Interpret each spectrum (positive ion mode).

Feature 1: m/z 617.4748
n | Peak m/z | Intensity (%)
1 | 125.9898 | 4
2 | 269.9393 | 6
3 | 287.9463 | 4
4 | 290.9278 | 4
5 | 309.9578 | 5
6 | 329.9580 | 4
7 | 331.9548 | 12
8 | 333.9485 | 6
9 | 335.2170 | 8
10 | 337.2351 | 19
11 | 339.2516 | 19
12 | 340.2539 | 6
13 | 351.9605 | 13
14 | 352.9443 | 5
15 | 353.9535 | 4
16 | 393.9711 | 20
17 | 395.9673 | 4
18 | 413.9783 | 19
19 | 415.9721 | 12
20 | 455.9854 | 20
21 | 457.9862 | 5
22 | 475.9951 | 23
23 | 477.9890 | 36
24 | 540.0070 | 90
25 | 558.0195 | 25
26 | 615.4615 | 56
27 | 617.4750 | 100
Ion formula probably C36H66NaO6+. A better scan would help confirm this. Some main peaks are unassigned, so the spectrum may be mixed. RT = 9.5 min

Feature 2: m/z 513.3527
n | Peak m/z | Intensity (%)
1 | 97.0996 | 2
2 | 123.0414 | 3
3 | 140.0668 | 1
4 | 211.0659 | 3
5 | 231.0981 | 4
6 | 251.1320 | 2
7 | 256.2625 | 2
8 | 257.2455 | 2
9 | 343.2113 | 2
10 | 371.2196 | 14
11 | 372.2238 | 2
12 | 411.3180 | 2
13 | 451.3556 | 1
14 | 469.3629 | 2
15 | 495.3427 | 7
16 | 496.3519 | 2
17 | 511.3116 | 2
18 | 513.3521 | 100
Precursor loses H2O to 495.3427, CO2 to 469.3629. No confident formula. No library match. RT = 9.0 min

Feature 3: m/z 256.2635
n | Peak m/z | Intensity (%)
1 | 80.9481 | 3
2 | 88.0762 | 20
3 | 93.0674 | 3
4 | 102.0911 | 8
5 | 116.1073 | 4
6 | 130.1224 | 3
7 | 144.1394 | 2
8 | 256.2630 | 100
Likely Palmitamide, CCCCCCCCCCCCCCCC(N)=O or a close isomer (C16H33NO, [M+H]+). Likely class: Fatty Acyls. RT = 8.3 min.
Peak assignments: m/z 88.0762 C4H10NO+ | m/z 102.0911 C5H12NO+ | m/z 116.1073 C6H14NO+ | m/z 130.1224 C7H16NO+ | m/z 256.2630 C16H34NO+ (precursor)
Candidates for C16H33NO [M+H]+, with the chance of each: Palmitamide, CCCCCCCCCCCCCCCC(N)=O 0.75 | other 0.25

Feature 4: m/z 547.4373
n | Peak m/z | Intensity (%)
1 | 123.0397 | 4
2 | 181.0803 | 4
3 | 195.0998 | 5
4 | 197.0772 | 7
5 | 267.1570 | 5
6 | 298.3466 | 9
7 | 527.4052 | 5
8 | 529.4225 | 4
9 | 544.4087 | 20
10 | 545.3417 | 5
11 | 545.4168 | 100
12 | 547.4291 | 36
Ion formula probably C34H59O5+. A better scan would help confirm this. RT = 9.5 min

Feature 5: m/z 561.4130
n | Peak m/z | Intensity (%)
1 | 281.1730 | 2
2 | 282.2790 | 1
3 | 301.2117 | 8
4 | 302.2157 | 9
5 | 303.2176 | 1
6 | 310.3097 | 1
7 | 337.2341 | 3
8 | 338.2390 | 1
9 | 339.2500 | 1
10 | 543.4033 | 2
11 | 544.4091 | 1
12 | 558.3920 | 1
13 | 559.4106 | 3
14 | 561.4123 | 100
Ion formula probably C34H57O6+. A better scan would help confirm this. RT = 8.9 min

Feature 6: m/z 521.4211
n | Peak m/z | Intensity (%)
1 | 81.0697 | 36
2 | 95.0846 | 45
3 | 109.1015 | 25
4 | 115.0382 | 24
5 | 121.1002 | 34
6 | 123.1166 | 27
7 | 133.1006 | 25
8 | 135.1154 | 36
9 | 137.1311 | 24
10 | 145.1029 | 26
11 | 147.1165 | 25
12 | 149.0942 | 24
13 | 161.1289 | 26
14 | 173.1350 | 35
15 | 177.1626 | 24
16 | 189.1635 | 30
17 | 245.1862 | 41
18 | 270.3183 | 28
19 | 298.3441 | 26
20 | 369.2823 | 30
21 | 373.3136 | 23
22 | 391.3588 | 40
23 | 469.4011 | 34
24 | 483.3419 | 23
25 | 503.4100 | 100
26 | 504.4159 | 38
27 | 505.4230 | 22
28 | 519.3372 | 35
Ion formula probably C32H57O5+. RT = 9.4 min

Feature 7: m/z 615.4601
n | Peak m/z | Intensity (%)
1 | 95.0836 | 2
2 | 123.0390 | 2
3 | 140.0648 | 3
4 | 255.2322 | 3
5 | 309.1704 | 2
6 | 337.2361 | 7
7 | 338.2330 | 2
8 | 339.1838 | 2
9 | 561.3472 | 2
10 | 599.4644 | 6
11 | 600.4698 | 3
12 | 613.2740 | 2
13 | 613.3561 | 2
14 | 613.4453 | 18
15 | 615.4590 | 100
Likely formula C36H64O6 ([M+Na]+, ion C36H64NaO6+). RT = 9.2 min

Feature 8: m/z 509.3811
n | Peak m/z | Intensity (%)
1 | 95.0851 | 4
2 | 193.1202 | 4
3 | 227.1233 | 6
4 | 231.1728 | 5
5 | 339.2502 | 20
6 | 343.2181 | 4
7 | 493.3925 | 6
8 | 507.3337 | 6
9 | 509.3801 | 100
Ion formula probably C28H54NaO6+. RT = 8.4 min.
Peak assignments: m/z 95.0851 C7H11+ | m/z 193.1202 C10H18NaO2+ | m/z 231.1728 C16H23O+ | m/z 339.2502 C18H36NaO4+ | m/z 509.3801 C28H54NaO6+ (precursor)

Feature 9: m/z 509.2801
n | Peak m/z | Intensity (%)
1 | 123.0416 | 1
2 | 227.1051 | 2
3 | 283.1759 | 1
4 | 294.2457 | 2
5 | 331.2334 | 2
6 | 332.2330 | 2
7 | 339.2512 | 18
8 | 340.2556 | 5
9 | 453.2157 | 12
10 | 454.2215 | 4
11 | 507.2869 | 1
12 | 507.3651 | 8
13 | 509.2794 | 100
Ion formula probably C29H43NaO4P+. This ion alone may not settle the call. RT = 8.2 min

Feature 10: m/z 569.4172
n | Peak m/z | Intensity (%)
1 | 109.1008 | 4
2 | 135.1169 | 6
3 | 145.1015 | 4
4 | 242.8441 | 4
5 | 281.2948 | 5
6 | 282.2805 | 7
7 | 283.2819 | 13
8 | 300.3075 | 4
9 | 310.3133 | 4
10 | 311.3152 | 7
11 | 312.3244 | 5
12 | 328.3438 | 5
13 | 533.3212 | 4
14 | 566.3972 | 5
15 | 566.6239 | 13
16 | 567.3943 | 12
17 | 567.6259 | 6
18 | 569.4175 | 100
Ion formula probably C34H58NaO5+. This ion alone may not settle the call. RT = 9.5 min

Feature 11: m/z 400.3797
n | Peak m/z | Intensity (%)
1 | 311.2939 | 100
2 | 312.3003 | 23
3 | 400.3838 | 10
Tentatively 2-hydroxyethyl-dimethyl-(2-octadecanoyloxyethyl)azanium, CCCCCCCCCCCCCCCCCC(=O)OCC[N+](C)(C)CCO or a related isomer (C24H50NO3, [M]+). RT = 8.3 min.
Peak assignments: m/z 311.2939 C20H39O2+
Candidates for C24H50NO3 [M]+, with the chance of each: 2-hydroxyethyl-dimethyl-(2-octadecanoyloxyethyl)azanium, CCCCCCCCCCCCCCCCCC(=O)OCC[N+](C)(C)CCO 0.59 | other 0.41

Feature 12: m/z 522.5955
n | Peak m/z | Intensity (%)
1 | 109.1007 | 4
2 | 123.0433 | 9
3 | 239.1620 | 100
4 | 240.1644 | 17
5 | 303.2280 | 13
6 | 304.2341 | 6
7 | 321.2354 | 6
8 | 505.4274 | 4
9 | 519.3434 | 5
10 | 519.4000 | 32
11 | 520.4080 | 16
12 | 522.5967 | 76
Ion formula probably C36H76N+. A better scan would help confirm this. Some main peaks are unassigned, so the spectrum may be mixed. RT = 9.5 min

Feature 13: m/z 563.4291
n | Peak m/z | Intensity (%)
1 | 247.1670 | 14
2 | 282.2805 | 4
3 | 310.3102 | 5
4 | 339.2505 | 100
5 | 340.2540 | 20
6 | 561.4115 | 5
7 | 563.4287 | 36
Ion formula probably C32H60NaO6+. RT = 9.1 min.
Peak assignments: m/z 247.1670 C14H24NaO2+ | m/z 563.4287 C32H60NaO6+ (precursor)

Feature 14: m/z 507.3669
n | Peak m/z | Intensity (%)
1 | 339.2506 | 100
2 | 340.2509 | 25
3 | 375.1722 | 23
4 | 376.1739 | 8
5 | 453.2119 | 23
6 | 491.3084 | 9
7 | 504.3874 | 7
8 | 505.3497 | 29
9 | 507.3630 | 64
Candidate ion formulas, none certain: C30H51O6+ (score 0.22, explains 40%). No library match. RT = 8.2 min

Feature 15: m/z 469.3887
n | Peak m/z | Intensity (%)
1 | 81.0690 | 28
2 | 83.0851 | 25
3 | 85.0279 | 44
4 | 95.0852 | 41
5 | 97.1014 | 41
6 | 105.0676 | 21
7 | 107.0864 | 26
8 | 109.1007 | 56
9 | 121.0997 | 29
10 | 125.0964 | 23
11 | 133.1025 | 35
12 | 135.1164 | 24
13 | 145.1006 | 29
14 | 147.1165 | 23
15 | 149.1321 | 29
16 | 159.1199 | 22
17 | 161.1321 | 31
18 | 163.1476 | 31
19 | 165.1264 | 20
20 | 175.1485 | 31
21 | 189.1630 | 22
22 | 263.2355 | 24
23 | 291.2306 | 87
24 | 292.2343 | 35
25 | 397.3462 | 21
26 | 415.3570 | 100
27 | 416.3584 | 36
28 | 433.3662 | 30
Ion formula probably C28H53O5+. A better scan would help confirm this. RT = 9.0 min.
Peak assignments: m/z 81.0690 C6H9+ | m/z 83.0851 C6H11+ | m/z 85.0279 C4H5O2+ | m/z 95.0852 C7H11+ | m/z 97.1014 C7H13+ | m/z 109.1007 C8H13+ | m/z 125.0964 C8H13O+ | m/z 135.1164 C10H15+ | m/z 145.1006 C11H13+ | m/z 147.1165 C11H15+ | m/z 149.1321 C11H17+ | m/z 161.1321 C12H17+ | m/z 163.1476 C12H19+ | m/z 165.1264 C11H17O+ | m/z 175.1485 C13H19+ | m/z 189.1630 C14H21+ | m/z 263.2355 C18H31O+ | m/z 397.3462 C28H45O+ | m/z 415.3570 C28H47O2+ | m/z 433.3662 C28H49O3+
Candidates for C28H52O5 [M+H]+, with the chance of each: CC(CCCC(C)(O)CCCC(C)C(=O)O)CCCC1(C)CCC2CC(O)C(C)C(C)C2O1 0.10 | other 0.90

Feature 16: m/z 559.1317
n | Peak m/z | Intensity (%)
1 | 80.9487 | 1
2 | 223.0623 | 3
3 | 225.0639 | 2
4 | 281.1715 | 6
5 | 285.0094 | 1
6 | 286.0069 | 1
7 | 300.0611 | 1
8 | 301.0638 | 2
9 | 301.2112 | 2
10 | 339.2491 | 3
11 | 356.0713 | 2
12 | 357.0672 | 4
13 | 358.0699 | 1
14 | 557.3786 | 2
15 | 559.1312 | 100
Likely siloxane background ion. A better scan would help confirm this. RT = 9.0 min

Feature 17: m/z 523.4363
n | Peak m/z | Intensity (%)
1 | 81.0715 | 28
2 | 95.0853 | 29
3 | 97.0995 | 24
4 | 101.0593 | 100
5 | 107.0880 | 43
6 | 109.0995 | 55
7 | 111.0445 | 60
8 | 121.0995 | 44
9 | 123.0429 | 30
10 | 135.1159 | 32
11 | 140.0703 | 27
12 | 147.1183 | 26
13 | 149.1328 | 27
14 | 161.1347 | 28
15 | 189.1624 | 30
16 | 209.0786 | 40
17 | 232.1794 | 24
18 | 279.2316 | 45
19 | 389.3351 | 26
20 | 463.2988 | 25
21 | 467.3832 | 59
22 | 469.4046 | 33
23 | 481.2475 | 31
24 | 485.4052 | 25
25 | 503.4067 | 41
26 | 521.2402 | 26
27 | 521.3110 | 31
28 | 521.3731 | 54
Ion formula probably C32H59O5+. RT = 9.2 min

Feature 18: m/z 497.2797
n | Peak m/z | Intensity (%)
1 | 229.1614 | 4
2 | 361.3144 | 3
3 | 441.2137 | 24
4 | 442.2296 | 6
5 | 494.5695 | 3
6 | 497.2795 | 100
Ion formula probably C32H37N2O3+. A better scan would help confirm this. RT = 8.4 min

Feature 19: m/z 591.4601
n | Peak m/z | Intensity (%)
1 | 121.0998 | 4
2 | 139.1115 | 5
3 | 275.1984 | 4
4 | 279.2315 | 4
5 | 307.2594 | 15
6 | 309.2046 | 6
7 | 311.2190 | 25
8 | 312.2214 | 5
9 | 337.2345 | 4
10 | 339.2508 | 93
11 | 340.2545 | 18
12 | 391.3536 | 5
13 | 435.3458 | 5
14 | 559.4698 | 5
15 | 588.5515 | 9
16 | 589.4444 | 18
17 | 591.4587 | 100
Ion formula probably C36H63O6+. A better scan would help confirm this. RT = 9.5 min.
Peak assignments: m/z 139.1115 C9H15O+ | m/z 279.2315 C18H31O2+ | m/z 309.2046 C18H29O4+ | m/z 339.2508 C20H35O4+ | m/z 435.3458 C27H47O4+ | m/z 591.4587 C36H63O6+ (precursor)

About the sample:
Organism: Homo sapiens
MS platform: maXis
Preparation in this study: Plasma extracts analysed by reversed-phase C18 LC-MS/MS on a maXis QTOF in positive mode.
Material: blood plasma
Method: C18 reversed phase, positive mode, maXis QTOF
Title: ONR - Human-Plasma - QTOF
Tags: human, plasma
MassIVE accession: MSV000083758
